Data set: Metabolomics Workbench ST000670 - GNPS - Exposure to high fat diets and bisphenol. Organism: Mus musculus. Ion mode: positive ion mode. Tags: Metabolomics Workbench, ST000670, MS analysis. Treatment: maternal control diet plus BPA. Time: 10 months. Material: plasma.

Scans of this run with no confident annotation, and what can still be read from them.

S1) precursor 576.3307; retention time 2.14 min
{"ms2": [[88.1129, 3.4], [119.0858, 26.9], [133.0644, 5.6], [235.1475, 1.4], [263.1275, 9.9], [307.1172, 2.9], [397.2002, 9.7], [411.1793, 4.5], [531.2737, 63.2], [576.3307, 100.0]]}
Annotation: Mass differences fit C2H7N to 531.2737. Fragments with one fitting formula: 119.0858 C9H11+, 88.1129 C5H14N+. Tentative formulas, best first: C28H51NO9P+ 0.14; C35H46NO6+ 0.11.

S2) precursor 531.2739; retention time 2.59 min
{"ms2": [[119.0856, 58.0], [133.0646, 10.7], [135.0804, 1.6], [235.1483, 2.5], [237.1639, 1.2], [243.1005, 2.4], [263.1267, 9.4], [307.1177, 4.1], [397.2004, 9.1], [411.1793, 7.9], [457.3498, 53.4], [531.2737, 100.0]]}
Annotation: Ion formula probably C33H39O6+. Another ion of the same compound would help confirm this.
Peak assignments: 119.0856: C9H11+; 133.0646: C9H9O+; 235.1483: C18H19+; 243.1005: C15H15O3+; 263.1267: C15H19O4+; 307.1177: C16H19O6+; 397.2004: C24H29O5+; 411.1793: C24H27O6+; 531.2737: C33H39O6+ precursor

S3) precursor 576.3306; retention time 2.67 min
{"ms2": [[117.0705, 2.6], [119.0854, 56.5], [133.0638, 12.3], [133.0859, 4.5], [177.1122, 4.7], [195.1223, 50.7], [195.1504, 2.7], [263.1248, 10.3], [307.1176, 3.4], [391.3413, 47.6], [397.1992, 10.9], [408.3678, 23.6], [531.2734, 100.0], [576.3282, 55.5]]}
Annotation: Mass differences fit C2H7N to 531.2734. Fragments with one fitting formula: 119.0854 C9H11+.

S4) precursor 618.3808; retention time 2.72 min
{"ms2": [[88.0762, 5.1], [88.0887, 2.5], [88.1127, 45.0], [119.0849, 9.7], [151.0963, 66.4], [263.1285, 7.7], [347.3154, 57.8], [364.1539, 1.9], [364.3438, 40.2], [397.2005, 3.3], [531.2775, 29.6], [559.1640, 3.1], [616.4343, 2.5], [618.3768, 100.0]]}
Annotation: Fragments with one fitting formula: 88.1127 C5H14N+, 88.0762 C4H10NO+.

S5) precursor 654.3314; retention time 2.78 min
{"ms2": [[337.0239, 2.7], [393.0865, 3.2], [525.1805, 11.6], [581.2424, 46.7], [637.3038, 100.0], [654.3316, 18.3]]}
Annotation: Ion formula probably C33H54NO8P2+.
Peak assignments: 525.1805: C25H35O8P2+; 581.2424: C29H43O8P2+ (loss of C4H11N); 637.3038: C33H51O8P2+ (loss of NH3); 654.3316: C33H54NO8P2+ precursor
Candidates for C33H50O8P2 [M+NH4]+, with the chance of each: CC(C)(C)c1ccc(OP2(=O)OCC3(CO2)COP(=O)(Oc2ccc(C(C)(C)C)cc2C(C)(C)C)OC3)c(C(C)(C)C)c1 38%; other 62%

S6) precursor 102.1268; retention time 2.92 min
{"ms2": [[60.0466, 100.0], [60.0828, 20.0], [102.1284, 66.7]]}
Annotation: Ion formula probably C6H16N+. Some main peaks are unassigned, so the spectrum may be mixed.

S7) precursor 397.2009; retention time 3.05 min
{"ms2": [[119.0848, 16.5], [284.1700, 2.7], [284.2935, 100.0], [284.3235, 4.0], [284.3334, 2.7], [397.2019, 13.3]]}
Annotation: Ion formula probably C24H29O5+. Possibly formed in the source. Some main peaks are unassigned, so the spectrum may be mixed.

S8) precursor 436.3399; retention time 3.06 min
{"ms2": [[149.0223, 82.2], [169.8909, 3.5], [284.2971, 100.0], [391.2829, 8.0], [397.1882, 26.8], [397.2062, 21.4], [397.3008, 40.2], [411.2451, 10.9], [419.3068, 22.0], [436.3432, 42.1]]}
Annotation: Ion formula probably C26H46NO4+. Likely class: Benzene and substituted derivatives. This scan alone may not settle the call.
Peak assignments: 149.0223: C8H5O3+; 284.2971: C18H38NO+; 391.2829: C24H39O4+ (loss of C2H7N); 436.3432: C26H46NO4+ precursor

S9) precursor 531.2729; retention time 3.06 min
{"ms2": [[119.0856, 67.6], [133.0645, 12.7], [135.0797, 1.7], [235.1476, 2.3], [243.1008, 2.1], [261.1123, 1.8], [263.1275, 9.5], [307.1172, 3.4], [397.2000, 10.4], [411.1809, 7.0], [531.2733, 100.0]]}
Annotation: Ion formula probably C33H39O6+. Another ion of the same compound would help confirm this.
Peak assignments: 119.0856: C9H11+; 133.0645: C9H9O+; 263.1275: C15H19O4+; 307.1172: C16H19O6+; 397.2000: C24H29O5+; 411.1809: C24H27O6+; 531.2733: C33H39O6+ precursor

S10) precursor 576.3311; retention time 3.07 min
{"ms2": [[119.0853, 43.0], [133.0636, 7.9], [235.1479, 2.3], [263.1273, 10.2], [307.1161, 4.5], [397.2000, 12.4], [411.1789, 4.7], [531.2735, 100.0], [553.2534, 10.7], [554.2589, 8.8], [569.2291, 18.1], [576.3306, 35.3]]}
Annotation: Mass differences fit C2H7N to 531.2735. Fragments with one fitting formula: 119.0853 C9H11+. Tentative formulas, best first: C28H51NO9P+ 0.09; C35H46NO6+ 0.08.

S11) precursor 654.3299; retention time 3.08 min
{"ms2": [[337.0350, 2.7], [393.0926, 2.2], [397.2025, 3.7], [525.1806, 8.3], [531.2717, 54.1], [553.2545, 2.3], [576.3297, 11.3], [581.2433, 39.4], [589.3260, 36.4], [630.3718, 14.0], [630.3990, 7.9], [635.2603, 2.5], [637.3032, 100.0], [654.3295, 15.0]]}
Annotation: Tentatively CC(C)(C)c1ccc(OP2(=O)OCC3(CO2)COP(=O)(Oc2ccc(C(C)(C)C)cc2C(C)(C)C)OC3)c(C(C)(C)C)c1 (C33H50O8P2, [M+NH4]+). This scan alone may not settle the call.
Peak assignments: 525.1806: C25H35O8P2+; 581.2433: C29H43O8P2+ (loss of C4H11N); 637.3032: C33H51O8P2+ (loss of NH3); 654.3295: C33H54NO8P2+ precursor
Candidates for C33H50O8P2 [M+NH4]+, with the chance of each: CC(C)(C)c1ccc(OP2(=O)OCC3(CO2)COP(=O)(Oc2ccc(C(C)(C)C)cc2C(C)(C)C)OC3)c(C(C)(C)C)c1 58%; other 42%

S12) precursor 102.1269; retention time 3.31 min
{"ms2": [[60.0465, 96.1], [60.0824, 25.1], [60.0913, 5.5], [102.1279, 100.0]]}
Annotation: Ion formula probably C6H16N+.

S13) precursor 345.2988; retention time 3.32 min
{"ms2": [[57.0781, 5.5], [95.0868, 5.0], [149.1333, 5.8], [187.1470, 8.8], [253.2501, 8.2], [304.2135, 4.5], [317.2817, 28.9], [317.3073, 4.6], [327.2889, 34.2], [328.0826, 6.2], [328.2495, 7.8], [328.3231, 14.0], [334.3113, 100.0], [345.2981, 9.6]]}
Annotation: The ion is C20H41O4+. Some main peaks are unassigned, so the spectrum may be mixed.

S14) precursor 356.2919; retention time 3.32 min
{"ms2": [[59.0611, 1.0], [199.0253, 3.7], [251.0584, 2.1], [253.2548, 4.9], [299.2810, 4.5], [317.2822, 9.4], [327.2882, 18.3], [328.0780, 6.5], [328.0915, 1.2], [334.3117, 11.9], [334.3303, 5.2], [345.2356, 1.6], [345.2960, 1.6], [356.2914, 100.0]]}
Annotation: Ion formula probably C22H39NNaO+. Another ion of the same compound would help confirm this.

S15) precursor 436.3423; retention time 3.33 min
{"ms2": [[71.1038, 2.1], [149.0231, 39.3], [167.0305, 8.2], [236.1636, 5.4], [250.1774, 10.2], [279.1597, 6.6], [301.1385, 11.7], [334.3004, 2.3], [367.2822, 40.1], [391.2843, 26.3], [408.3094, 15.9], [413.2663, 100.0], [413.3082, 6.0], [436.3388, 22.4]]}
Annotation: Ion formula probably C26H46NO4+.

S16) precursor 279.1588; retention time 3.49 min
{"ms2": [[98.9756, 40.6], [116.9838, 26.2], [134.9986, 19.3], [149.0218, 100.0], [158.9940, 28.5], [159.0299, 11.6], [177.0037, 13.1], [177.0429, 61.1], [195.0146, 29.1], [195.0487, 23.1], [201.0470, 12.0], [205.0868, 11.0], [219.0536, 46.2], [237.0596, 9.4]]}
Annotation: The ion is C16H23O4+. Possibly formed in the source. Some main peaks are unassigned, so the spectrum may be mixed.

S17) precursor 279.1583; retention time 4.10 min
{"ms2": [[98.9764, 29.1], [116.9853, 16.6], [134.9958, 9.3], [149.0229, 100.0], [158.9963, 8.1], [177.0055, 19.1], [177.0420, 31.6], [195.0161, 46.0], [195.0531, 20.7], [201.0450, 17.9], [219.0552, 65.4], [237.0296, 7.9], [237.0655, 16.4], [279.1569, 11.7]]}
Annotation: Ion C16H23O4+, likely [M+H]+ of C16H22O4; structure open. Some main peaks are unassigned, so the spectrum may be mixed.

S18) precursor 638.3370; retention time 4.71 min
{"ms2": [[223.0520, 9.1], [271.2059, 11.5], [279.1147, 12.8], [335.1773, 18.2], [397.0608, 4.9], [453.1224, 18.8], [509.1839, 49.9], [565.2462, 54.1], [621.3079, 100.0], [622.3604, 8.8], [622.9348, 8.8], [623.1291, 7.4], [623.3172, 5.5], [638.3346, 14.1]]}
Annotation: Ion formula probably C33H54NO7P2+.
Peak assignments: 223.0520: C11H12O3P+; 271.2059: C19H27O+; 397.0608: C17H19O7P2+; 453.1224: C21H27O7P2+; 509.1839: C25H35O7P2+; 565.2462: C29H43O7P2+ (loss of C4H11N); 621.3079: C33H51O7P2+ (loss of NH3); 638.3346: C33H54NO7P2+ precursor
Candidates for C33H50O7P2 [M+NH4]+, with the chance of each: CC(C)(C)c1ccc(OP2OCC3(CO2)COP(=O)(Oc2ccc(C(C)(C)C)cc2C(C)(C)C)OC3)c(C(C)(C)C)c1 39%; other 61%

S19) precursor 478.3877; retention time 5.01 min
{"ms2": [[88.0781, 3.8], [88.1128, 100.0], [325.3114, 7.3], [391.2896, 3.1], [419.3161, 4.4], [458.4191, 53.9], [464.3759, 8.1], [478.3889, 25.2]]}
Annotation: Ion formula probably C29H52NO4+. This scan alone may not settle the call.
Peak assignments: 88.1128: C5H14N+; 325.3114: C21H41O2+; 419.3161: C26H43O4+ (loss of C3H9N); 464.3759: C28H50NO4+ (loss of CH2); 478.3889: C29H52NO4+ precursor

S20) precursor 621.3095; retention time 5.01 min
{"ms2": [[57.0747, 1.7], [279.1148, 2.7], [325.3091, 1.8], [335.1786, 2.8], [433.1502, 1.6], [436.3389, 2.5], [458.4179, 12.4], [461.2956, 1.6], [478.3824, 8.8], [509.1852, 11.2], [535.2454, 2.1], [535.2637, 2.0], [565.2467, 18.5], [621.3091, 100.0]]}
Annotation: Ion C33H51O7P2+, likely [M+H]+ of C33H50O7P2; structure open. This scan alone may not settle the call.
Peak assignments: 325.3091: C21H41O2+; 433.1502: C19H31O7P2+; 509.1852: C25H35O7P2+; 565.2467: C29H43O7P2+ (loss of C4H8); 621.3091: C33H51O7P2+ precursor
Candidates for C33H50O7P2 [M+H]+, with the chance of each: CC(C)(C)c1ccc(OP2OCC3(CO2)COP(=O)(Oc2ccc(C(C)(C)C)cc2C(C)(C)C)OC3)c(C(C)(C)C)c1 29%; CC(C)(C)c1ccc(OP2(=O)OCC3(CO2)COP(=O)(c2ccc(C(C)(C)C)cc2C(C)(C)C)OC3)c(C(C)(C)C)c1 (in silico) 3%; other 68%

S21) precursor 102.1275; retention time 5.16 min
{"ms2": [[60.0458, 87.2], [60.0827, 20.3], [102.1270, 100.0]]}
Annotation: Ion formula probably C6H16N+.

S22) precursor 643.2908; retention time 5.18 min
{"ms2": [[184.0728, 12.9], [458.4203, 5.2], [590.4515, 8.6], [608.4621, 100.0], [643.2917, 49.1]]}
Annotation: Ion formula probably C33H50NaO7P2+. This scan alone may not settle the call. Some main peaks are unassigned, so the spectrum may be mixed.

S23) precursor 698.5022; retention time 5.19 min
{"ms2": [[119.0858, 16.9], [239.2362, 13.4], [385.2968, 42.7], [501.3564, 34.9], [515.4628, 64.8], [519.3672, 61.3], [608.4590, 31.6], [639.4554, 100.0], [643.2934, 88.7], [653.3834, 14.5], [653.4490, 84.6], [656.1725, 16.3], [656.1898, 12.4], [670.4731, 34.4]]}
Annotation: Mass differences fit C2H4 to 670.4731. Fragments with one fitting formula: 119.0858 C9H11+.

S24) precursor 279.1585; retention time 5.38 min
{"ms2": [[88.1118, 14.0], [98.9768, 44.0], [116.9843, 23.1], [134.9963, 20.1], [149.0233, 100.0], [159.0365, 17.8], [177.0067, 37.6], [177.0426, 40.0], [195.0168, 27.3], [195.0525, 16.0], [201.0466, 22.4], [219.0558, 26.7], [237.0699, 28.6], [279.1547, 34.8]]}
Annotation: Ion C16H23O4+, likely [M+H]+ of C16H22O4; structure open. Some main peaks are unassigned, so the spectrum may be mixed.

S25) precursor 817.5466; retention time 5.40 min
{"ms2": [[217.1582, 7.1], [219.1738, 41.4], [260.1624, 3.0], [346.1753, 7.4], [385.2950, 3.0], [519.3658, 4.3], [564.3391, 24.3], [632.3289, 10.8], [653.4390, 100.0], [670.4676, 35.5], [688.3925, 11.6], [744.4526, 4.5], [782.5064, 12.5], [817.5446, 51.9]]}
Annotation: Ion formula probably C48H73N4O7+. Likely class: Benzene and substituted derivatives. This scan alone may not settle the call.
Peak assignments: 217.1582: C15H21O+; 219.1738: C15H23O+; 346.1753: C18H24N3O4+; 564.3391: C33H46N3O5+; 632.3289: C36H46N3O7+; 688.3925: C40H54N3O7+; 744.4526: C44H62N3O7+ (loss of C4H11N); 782.5064: C48H68N3O6+ (loss of H2O + NH3); 817.5446: C48H73N4O7+ precursor

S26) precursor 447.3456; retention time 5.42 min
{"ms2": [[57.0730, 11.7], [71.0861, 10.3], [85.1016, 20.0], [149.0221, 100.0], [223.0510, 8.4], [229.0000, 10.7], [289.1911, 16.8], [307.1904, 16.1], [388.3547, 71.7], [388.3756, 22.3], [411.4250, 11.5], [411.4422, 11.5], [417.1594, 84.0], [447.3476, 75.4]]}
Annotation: Ion C28H47O4+, likely [M+H]+ of C28H46O4; structure open.

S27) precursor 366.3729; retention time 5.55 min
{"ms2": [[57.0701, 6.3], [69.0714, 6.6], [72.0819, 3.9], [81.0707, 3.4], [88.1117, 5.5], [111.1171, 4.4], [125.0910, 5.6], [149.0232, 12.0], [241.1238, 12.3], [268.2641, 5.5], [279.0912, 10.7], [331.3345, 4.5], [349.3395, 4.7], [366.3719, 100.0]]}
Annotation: The ion is C24H48NO+. This scan alone may not settle the call.

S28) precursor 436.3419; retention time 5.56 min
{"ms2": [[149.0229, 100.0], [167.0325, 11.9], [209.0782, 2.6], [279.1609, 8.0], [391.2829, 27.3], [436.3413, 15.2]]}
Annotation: Ion C26H46NO4+, likely [M+NH4]+ of C26H42O4; structure open. Likely class: Benzene and substituted derivatives. This scan alone may not settle the call.
Peak assignments: 149.0229: C8H5O3+; 167.0325: C8H7O4+; 279.1609: C16H23O4+; 391.2829: C24H39O4+ (loss of C2H7N); 436.3413: C26H46NO4+ precursor

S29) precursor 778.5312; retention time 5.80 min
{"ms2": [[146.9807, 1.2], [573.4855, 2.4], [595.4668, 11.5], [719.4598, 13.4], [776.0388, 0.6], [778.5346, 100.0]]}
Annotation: Ion formula probably C42H78NNaO8P+.
Peak assignments: 146.9807: C2H5NaO4P+; 719.4598: C39H69NaO8P+ (loss of C3H9N); 778.5346: C42H78NNaO8P+ precursor
